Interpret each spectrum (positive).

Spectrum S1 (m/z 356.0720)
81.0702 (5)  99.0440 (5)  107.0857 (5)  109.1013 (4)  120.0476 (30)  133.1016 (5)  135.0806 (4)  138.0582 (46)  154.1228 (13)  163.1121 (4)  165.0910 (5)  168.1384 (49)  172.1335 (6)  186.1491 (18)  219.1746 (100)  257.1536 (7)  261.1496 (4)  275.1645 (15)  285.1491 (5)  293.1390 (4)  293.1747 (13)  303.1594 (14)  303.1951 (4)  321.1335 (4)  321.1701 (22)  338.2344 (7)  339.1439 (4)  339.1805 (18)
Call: Small ions: 154.1228 C9H16NO+, 107.0857 C8H11+, 99.0440 C5H7O2+. No confident formula. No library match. Retention time: 420 s.

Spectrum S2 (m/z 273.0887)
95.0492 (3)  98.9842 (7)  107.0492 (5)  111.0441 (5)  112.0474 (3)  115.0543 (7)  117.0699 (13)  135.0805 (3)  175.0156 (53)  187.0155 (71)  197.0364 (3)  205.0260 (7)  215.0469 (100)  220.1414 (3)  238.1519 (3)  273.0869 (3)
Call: Assigned ions: 215.0469 C9H12O4P+, 187.0155 C7H8O4P+. Best ion formula, uncertain: C12H18O5P+. (p = 0.78). Retention time: 423 s.

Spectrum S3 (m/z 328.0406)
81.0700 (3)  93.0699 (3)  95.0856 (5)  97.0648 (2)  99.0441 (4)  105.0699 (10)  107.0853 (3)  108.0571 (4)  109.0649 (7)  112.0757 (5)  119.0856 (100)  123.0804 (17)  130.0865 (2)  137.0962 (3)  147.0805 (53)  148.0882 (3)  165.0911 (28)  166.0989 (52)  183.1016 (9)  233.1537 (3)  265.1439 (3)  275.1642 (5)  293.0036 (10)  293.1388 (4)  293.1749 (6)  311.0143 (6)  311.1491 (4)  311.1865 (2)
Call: Losses from the precursor: H2O + NH3 to 293.0036. Small ions: 123.0804 C8H11O+, 119.0856 C9H11+, 109.0649 C7H9O+, 105.0699 C8H9+, 95.0856 C7H11+. Ranked ion formulas (unconfirmed): C14H15ClNO4S+ (85% of fragment height). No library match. Retention time: 423 s.

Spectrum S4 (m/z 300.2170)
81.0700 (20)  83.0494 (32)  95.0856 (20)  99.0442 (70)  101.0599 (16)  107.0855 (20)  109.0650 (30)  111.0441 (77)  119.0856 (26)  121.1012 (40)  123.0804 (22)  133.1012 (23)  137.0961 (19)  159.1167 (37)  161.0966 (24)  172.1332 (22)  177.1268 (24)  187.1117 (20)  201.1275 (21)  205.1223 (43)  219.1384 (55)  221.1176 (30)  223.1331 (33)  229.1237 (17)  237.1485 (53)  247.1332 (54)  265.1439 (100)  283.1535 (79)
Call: Best ion formula, uncertain: C16H30NO4+. A better scan would help confirm this. (p = 0.70). Retention time: 424 s.

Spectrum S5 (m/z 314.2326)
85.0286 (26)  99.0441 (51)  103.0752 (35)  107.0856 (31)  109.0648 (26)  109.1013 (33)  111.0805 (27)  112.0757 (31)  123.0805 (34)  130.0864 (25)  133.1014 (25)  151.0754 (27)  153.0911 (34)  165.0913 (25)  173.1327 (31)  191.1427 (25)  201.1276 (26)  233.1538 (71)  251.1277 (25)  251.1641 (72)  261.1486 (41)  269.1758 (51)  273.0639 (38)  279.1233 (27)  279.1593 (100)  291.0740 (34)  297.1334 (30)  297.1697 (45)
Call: Losses from the precursor: C2H7N to 269.1758. Best ion formula, uncertain: C17H32NO4+. A better scan would help confirm this. (p = 0.80). Retention time: 429 s.

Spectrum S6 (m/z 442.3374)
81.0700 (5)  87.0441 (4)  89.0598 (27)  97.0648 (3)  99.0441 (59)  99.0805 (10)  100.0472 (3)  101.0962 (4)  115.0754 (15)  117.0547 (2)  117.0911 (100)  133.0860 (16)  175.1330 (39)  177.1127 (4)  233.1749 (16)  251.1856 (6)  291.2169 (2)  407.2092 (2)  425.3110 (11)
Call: Losses from the precursor: NH3 to 425.3110. Peaks explained: 233.1749 C12H25O4+, 175.1330 C9H19O3+, 133.0860 C6H13O3+, 117.0911 C6H13O2+, 99.0441 C5H7O2+, 89.0598 C4H9O2+. Tentatively PPG (7), CC(O)COC(C)COC(C)COC(C)COC(C)COC(C)COC(C)CO or a related isomer (C21H44O8, [M+NH4]+). (p = 0.56). Retention time: 433 s.

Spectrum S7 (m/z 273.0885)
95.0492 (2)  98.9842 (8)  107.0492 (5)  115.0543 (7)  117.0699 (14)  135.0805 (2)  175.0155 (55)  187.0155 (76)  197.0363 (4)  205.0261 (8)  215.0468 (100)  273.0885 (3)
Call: Fragments: 215.0468 C9H12O4P+, 187.0155 C7H8O4P+, 175.0155 C6H8O4P+, 117.0699 C9H9+. Best ion formula, uncertain: C12H18O5P+. (p = 0.78). Retention time: 434 s.

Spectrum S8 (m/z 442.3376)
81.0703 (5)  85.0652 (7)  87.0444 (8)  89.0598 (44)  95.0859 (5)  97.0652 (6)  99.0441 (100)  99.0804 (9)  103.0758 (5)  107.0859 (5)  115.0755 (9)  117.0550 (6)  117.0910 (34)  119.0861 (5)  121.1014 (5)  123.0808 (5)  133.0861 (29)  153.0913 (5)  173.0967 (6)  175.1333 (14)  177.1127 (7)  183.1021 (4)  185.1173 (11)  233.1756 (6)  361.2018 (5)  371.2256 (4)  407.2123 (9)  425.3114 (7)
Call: Peaks explained: 185.1173 C10H17O3+, 175.1333 C9H19O3+, 133.0861 C6H13O3+, 117.0910 C6H13O2+, 99.0441 C5H7O2+, 89.0598 C4H9O2+. Tentatively PPG (7), CC(O)COC(C)COC(C)COC(C)COC(C)COC(C)COC(C)CO or a related isomer (C21H44O8, [M+NH4]+). (p = 0.54). Retention time: 439 s.

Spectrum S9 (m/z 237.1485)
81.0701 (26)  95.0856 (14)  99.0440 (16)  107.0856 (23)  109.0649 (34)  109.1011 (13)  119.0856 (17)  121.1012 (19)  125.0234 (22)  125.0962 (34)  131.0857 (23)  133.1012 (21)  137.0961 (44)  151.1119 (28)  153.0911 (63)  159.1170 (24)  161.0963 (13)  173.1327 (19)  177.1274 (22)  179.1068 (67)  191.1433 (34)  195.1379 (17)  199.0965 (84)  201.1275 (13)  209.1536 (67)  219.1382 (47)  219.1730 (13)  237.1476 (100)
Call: Losses from the precursor: H2O to 219.1382, CO to 209.1536, CH2O2 to 191.1433, C2H4O2 to 177.1274. Fragments: 209.1536 C13H21O2+, 179.1068 C11H15O2+, 153.0911 C9H13O2+. Ion formula C14H21O3+; adduct and structure open. (p = 1.00). Retention time: 442 s.

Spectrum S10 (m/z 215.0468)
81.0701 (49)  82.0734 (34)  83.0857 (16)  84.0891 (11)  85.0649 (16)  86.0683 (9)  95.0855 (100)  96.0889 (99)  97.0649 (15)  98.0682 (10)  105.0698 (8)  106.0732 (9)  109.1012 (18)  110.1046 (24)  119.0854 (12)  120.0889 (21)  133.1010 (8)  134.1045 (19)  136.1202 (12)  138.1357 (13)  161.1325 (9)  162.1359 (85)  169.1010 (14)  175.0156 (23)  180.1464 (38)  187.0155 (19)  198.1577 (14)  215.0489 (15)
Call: Losses from the precursor: C2H4 to 187.0155. Ion formula C9H12O4P+; adduct and structure open. A better scan would help confirm this. Much of the strong signal is not assigned to this ion. Retention time: 444 s.

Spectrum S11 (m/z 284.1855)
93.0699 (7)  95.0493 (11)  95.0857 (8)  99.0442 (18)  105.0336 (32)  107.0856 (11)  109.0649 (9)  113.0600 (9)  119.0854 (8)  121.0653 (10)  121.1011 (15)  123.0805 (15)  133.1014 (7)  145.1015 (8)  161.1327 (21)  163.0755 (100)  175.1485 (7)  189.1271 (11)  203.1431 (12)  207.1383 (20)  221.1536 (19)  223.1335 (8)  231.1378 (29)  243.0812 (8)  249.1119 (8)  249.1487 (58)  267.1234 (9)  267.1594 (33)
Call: Losses from the precursor: NH3 to 267.1594, H2O + NH3 to 249.1487. Peaks explained: 267.1594 C15H23O4+, 249.1487 C15H21O3+, 231.1378 C15H19O2+, 207.1383 C13H19O2+, 161.1327 C12H17+, 105.0336 C7H5O+. C15H26NO4+; most likely C15H22O4 as [M+NH4]+. No structure assigned. (p = 0.94). Retention time: 446 s.

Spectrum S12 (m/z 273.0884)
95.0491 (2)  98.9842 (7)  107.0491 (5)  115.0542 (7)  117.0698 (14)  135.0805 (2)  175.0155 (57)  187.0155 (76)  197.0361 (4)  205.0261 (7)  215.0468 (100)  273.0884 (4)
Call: Fragment formulas: 215.0468 C9H12O4P+, 187.0155 C7H8O4P+, 175.0155 C6H8O4P+, 117.0698 C9H9+. Best ion formula, uncertain: C12H18O5P+. (p = 0.78). Retention time: 448 s.

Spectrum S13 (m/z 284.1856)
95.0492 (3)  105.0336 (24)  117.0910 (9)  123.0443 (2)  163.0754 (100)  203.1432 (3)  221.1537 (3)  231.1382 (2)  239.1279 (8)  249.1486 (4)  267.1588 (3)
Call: Assigned ions: 249.1486 C15H21O3+, 239.1279 C13H19O4+, 117.0910 C6H13O2+, 105.0336 C7H5O+. C15H26NO4+; most likely C15H22O4 as [M+NH4]+. No structure assigned. Much of the strong signal is not assigned to this ion. Retention time: 458 s.

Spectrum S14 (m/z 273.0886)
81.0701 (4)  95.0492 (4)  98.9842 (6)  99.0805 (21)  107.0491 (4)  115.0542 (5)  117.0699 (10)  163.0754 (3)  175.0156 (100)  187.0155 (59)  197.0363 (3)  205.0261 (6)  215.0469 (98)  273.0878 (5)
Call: Main product ions: 215.0469 C9H12O4P+, 175.0156 C6H8O4P+. Best ion formula, uncertain: C12H18O5P+. (p = 0.78). Retention time: 461 s.

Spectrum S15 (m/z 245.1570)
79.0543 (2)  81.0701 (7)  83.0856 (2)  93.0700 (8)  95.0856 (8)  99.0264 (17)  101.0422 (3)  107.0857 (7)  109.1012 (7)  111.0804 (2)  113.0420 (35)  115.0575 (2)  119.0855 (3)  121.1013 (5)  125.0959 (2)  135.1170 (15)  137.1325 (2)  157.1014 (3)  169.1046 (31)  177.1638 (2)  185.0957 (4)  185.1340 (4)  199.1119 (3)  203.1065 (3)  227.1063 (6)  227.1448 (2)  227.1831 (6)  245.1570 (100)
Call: Ranked ion formulas (unconfirmed): C13H25O2S+ (74% of fragment height). If C13H25O2S+: peaks explained: 169.1046 C10H17S+, 113.0420 C6H9S+, 99.0264 C5H7S+. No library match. Retention time: 461 s.

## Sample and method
Source given for the study: environmental samples
Instrument: Q Exactive
Study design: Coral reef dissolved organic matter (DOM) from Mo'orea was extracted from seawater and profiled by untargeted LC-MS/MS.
Material: seawater DOM (PPL extract)
Method: Q Exactive LC-MS/MS, PPL extract
Setting: coral reef, Mo'orea
Data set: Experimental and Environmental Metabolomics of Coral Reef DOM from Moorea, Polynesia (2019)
